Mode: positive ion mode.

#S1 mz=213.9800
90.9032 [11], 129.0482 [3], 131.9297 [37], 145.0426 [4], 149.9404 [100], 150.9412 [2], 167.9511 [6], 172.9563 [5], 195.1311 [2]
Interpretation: Reads as inorganic or metal-containing ion. (p = 0.80). Elutes at 8.9 min.

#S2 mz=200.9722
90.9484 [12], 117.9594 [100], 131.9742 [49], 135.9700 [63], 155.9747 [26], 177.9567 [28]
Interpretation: Reads as inorganic or metal-containing ion. (p = 0.80). Elutes at 8.9 min.

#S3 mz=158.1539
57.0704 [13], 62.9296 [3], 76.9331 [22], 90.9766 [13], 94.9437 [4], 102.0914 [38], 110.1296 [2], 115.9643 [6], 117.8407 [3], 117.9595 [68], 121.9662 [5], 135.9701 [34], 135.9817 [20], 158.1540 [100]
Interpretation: Neutral losses: C4H8 to 102.0914. Main product ions: 102.0914 C5H12NO+, 57.0704 C4H9+. C9H20NO+; most likely C9H19NO as [M+H]+. No structure assigned. Elutes at 9.0 min.

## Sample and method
Species: Rattus norvegicus
Instrument: Q Exactive
Preparation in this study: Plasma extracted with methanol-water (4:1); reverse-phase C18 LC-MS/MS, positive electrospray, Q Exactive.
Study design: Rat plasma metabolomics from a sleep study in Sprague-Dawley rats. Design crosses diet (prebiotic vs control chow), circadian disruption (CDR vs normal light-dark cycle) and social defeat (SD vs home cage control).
Extract: methanol-water (4:1)
Strain: Sprague-Dawley
Latitude and longitude as deposited: 40.10 N, 102.50 W
Material: blood plasma
Time: day 60
Light cycle: normal light-dark
Treatment: control diet
Method: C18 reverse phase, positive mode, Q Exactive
Dataset: ONR Primary - Rat - plasma
Tags: GNPS, ONR, sleep, metabolomics
